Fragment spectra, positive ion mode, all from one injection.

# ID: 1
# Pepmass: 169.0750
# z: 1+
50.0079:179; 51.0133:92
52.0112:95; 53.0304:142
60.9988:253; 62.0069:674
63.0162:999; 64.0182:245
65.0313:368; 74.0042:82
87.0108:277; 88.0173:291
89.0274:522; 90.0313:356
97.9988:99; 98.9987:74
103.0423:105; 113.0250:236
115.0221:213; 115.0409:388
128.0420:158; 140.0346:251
Composition C11H9N2+; not identified further. A better scan would help confirm this. Much of the strong signal is not assigned to this ion. Retention time: 1.1 min.

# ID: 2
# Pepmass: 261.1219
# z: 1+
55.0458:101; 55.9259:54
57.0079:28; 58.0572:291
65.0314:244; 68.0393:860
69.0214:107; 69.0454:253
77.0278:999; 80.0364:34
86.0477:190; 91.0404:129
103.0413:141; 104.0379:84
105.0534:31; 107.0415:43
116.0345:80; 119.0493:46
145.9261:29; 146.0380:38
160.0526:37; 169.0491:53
Best ion formula, uncertain: C14H17N2O3+. A better scan would help confirm this. Much of the strong signal is not assigned to this ion. Retention time: 1.0 min.

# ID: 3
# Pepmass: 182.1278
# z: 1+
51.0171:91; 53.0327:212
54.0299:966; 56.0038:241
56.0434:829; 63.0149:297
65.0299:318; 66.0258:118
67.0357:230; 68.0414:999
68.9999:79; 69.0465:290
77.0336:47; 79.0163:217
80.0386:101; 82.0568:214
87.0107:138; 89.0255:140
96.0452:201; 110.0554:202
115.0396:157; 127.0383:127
Best ion formula, uncertain: C9H16N3O+. A better scan would help confirm this. Much of the strong signal is not assigned to this ion. Retention time: 1.1 min.

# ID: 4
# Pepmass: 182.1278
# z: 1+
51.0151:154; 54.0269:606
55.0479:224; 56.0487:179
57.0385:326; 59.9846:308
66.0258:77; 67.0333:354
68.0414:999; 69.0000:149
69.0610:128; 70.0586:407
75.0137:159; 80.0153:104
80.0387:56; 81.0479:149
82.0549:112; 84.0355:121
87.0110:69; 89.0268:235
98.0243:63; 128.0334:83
Best ion formula, uncertain: C9H16N3O+. A better scan would help confirm this. Much of the strong signal is not assigned to this ion. Retention time: 1.1 min.

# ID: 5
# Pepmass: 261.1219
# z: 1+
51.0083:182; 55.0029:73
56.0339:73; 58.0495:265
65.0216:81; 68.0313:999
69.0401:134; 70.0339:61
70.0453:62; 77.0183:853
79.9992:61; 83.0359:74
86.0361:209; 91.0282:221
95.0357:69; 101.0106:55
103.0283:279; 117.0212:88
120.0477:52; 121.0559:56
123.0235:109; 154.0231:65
Best ion formula, uncertain: C14H17N2O3+. A better scan would help confirm this. Much of the strong signal is not assigned to this ion. Retention time: 1.0 min.

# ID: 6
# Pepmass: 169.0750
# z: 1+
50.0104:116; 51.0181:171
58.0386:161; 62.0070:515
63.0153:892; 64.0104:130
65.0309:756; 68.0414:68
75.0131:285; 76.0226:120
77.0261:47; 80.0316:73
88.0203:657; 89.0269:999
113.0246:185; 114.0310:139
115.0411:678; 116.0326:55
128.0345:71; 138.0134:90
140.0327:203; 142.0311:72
Composition C11H9N2+; not identified further. A better scan would help confirm this. Much of the strong signal is not assigned to this ion. Retention time: 1.1 min.

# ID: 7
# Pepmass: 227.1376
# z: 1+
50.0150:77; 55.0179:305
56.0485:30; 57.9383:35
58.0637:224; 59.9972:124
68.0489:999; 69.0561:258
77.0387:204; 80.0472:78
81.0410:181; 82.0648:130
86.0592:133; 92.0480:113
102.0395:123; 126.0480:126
Likely formula C11H18N2O3 ([M+H]+, ion C11H19N2O3+). (p = 0.86). Retention time: 1.0 min.
Peak assignments: 55.0179 = C3H3O+ | 58.0637 = C3H8N+ | 68.0489 = C4H6N+ | 77.0387 = C6H5+ | 82.0648 = C5H8N+ | 86.0592 = C4H8NO+ | 92.0480 = C6H6N+

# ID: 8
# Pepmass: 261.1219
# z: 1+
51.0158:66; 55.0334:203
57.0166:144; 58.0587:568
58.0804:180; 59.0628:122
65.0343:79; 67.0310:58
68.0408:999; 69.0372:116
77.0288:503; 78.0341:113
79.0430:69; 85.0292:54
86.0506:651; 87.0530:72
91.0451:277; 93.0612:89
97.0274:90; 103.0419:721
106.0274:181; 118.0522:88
Best ion formula, uncertain: C14H17N2O3+. A better scan would help confirm this. Much of the strong signal is not assigned to this ion. Retention time: 1.1 min.

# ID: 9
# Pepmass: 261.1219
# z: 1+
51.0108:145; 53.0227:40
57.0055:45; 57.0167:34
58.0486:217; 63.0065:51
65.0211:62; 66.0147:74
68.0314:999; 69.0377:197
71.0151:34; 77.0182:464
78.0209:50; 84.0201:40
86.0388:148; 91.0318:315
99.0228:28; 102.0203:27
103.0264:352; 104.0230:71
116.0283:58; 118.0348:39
Composition C14H17N2O3+; not identified further. A better scan would help confirm this. Much of the strong signal is not assigned to this ion. Retention time: 1.0 min.

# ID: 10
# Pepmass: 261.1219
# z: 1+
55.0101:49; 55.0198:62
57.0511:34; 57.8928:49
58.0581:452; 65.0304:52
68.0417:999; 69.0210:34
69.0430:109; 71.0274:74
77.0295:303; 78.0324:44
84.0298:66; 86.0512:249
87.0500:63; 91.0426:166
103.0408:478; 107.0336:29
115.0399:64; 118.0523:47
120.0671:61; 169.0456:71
Best ion formula, uncertain: C14H17N2O3+. A better scan would help confirm this. Much of the strong signal is not assigned to this ion. Retention time: 1.1 min.

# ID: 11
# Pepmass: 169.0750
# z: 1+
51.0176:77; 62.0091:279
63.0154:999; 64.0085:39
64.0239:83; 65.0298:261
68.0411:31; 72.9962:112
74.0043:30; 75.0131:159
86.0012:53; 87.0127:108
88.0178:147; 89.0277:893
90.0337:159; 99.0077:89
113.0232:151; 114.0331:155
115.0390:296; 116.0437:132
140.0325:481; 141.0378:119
Composition C11H9N2+; not identified further. A better scan would help confirm this. Much of the strong signal is not assigned to this ion. Retention time: 1.1 min.

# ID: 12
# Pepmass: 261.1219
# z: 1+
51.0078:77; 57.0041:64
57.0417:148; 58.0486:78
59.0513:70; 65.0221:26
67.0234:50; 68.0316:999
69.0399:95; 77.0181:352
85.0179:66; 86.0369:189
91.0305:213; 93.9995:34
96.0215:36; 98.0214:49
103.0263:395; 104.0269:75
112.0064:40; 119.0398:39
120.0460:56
Composition C14H17N2O3+; not identified further. A better scan would help confirm this. Much of the strong signal is not assigned to this ion. Retention time: 1.0 min.

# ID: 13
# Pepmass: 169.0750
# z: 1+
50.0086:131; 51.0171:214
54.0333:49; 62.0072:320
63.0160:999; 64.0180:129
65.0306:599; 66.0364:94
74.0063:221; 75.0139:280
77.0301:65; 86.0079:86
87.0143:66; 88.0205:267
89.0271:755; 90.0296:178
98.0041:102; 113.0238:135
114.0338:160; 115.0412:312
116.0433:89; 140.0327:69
Composition C11H9N2+; not identified further. A better scan would help confirm this. Much of the strong signal is not assigned to this ion. Retention time: 1.0 min.

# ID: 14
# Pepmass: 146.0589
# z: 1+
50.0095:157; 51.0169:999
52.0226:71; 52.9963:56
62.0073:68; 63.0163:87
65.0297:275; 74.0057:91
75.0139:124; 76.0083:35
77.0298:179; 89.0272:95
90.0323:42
Composition C9H8NO+; not identified further. Much of the strong signal is not assigned to this ion. Retention time: 1.0 min.

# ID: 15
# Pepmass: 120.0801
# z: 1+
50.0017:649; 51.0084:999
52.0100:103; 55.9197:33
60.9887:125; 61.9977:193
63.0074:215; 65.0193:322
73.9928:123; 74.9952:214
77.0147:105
Composition C8H10N+; not identified further. A better scan would help confirm this. Much of the strong signal is not assigned to this ion. Retention time: 1.0 min.

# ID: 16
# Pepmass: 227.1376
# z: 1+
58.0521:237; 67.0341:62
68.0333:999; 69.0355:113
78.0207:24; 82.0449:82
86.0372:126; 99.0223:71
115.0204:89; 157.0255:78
Best ion formula, uncertain: C11H19N2O3+. A better scan would help confirm this. Retention time: 1.0 min.

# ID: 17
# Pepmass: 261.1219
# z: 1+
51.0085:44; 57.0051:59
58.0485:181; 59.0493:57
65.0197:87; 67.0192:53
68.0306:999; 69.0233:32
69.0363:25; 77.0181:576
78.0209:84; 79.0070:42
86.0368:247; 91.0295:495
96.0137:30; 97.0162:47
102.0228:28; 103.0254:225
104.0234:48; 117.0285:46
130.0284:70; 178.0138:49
Composition C14H17N2O3+; not identified further. A better scan would help confirm this. Much of the strong signal is not assigned to this ion. Retention time: 1.0 min.

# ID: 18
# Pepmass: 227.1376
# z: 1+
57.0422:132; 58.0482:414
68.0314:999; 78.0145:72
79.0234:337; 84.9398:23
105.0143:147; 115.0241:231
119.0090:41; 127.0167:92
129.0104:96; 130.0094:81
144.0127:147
Best ion formula, uncertain: C11H19N2O3+. A better scan would help confirm this. Much of the strong signal is not assigned to this ion. Retention time: 1.0 min.

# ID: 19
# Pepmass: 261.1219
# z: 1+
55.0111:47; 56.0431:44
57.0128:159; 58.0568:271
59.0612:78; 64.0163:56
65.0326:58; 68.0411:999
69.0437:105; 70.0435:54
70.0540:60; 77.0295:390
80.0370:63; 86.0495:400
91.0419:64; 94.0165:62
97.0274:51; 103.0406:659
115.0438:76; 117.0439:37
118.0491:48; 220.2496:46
Best ion formula, uncertain: C14H17N2O3+. A better scan would help confirm this. Much of the strong signal is not assigned to this ion. Retention time: 1.1 min.

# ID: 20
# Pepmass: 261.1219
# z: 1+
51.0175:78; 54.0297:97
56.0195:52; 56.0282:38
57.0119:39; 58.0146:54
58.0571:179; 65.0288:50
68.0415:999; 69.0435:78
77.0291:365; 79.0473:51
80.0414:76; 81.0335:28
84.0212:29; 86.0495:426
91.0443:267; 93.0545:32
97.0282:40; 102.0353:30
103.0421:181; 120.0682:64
Best ion formula, uncertain: C14H17N2O3+. A better scan would help confirm this. Much of the strong signal is not assigned to this ion. Retention time: 1.1 min.

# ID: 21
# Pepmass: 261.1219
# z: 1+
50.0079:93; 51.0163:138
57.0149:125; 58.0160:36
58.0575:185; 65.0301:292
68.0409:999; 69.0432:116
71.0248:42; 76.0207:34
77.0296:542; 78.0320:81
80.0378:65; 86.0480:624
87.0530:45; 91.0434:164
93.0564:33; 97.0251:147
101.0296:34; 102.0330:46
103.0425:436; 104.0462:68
Best ion formula, uncertain: C14H17N2O3+. A better scan would help confirm this. Much of the strong signal is not assigned to this ion. Retention time: 1.0 min.

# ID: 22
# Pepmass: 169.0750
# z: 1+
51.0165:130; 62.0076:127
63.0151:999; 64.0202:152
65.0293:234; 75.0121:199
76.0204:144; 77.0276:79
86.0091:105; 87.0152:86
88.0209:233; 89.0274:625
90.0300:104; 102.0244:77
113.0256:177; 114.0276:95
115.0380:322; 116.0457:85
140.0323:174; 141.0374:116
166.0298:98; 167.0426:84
Composition C11H9N2+; not identified further. A better scan would help confirm this. Much of the strong signal is not assigned to this ion. Retention time: 1.1 min.

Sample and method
Species: Antarctic bacteria
Instrument: Agilent QTOF
Title: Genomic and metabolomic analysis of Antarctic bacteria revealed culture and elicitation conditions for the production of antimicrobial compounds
Tags: Metabolome, Antarctic, Bacteria
Accession: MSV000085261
